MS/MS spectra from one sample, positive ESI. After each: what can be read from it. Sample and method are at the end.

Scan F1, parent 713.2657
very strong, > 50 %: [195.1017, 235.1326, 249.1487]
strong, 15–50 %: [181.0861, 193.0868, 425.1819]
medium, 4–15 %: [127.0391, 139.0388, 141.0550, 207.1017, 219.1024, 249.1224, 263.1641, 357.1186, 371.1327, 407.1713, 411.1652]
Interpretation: Ion formula probably C33H45O17+. Elutes at 263 s.

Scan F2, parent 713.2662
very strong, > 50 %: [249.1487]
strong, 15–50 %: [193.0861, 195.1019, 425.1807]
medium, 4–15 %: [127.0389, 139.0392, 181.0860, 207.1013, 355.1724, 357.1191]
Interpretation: Fragments: 425.1807 C21H29O9+, 249.1487 C15H21O3+. Ion formula probably C33H45O17+. Elutes at 257 s.

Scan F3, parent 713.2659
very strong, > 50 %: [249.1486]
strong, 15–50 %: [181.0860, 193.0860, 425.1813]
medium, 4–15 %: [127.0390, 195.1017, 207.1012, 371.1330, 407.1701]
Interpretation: Assigned ions: 425.1813 C21H29O9+, 371.1330 C17H23O9+, 249.1486 C15H21O3+, 195.1017 C11H15O3+, 193.0860 C11H13O3+, 181.0860 C10H13O3+. Ion formula probably C33H45O17+. Elutes at 252 s.

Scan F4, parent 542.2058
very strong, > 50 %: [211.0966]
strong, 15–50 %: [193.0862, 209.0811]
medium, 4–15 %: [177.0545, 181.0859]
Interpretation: Ion formula probably C25H36NO10S+. Elutes at 259 s.

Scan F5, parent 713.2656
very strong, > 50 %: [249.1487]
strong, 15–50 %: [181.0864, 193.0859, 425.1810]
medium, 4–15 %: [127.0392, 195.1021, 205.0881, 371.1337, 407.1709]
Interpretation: Ion formula probably C33H45O17+. Elutes at 253 s.

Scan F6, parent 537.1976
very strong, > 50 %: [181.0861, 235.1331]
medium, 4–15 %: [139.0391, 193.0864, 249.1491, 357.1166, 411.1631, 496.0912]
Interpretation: Peaks explained: 357.1166 C16H21O9+, 249.1491 C15H21O3+, 235.1331 C14H19O3+, 181.0861 C10H13O3+. Ion formula probably C26H33O12+. Elutes at 252 s.

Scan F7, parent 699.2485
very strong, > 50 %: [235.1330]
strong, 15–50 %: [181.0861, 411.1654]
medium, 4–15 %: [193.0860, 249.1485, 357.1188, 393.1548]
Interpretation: Ion formula probably C32H43O17+. Elutes at 251 s.

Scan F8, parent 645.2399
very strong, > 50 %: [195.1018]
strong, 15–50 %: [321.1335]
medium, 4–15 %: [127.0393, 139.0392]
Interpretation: Losses from the precursor: C12H20O10 to 321.1335. Formula candidates: C29H41O16+ 0.85. The first would be C29H40O16 as [M+H]+. If C29H41O16+: peaks explained: 321.1335 C17H21O6+, 195.1018 C11H15O3+, 139.0392 C7H7O3+, 127.0393 C6H7O3+. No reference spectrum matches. Elutes at 264 s.

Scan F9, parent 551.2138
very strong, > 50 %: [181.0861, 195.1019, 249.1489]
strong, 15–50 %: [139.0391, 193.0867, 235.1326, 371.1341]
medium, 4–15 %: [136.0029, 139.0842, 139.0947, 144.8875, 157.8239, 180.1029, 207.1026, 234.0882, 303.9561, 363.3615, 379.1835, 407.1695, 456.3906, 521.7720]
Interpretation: Ion formula probably C27H35O12+. Elutes at 262 s.

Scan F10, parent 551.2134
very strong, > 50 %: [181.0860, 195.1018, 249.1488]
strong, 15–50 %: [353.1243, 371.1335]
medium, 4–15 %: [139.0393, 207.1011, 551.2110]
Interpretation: Ion formula probably C27H35O12+. Elutes at 261 s.

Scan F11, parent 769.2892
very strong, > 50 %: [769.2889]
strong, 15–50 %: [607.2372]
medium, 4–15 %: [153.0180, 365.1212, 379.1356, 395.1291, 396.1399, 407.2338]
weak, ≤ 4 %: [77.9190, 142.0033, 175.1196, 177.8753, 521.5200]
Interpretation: Losses from the precursor: C6H10O5 to 607.2372. Ion formula probably C34H50NaO18+. This scan alone may not settle the call. Elutes at 252 s.

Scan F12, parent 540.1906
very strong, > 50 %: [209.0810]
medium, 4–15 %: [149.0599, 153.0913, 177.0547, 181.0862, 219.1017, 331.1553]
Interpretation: Ion formula probably C24H31N2O12+. What was isolated is the M+1 isotope of that ion. Elutes at 251 s.

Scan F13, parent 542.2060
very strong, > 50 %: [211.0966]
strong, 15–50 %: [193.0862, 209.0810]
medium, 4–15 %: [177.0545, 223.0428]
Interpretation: Peaks explained: 223.0428 C11H11O3S+, 211.0966 C11H15O4+, 209.0810 C11H13O4+, 193.0862 C11H13O3+. Ion formula probably C25H36NO10S+. Elutes at 252 s.

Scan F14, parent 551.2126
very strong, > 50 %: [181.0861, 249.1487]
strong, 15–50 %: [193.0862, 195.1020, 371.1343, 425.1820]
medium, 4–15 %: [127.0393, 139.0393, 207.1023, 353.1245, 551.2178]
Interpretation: Ion formula probably C27H35O12+. Elutes at 253 s.

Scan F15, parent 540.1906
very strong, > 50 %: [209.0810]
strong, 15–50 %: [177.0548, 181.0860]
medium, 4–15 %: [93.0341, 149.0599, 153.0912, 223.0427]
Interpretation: Formula candidates: C21H34NO15+ 0.52. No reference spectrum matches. Elutes at 250 s.

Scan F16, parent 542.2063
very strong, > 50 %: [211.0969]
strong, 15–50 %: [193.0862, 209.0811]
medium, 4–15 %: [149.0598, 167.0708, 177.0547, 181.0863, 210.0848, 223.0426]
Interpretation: Ion formula probably C25H36NO10S+. Elutes at 249 s.

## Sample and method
Species: Melaleuca alternifolia
Acquired on: Orbitrap Fusion
This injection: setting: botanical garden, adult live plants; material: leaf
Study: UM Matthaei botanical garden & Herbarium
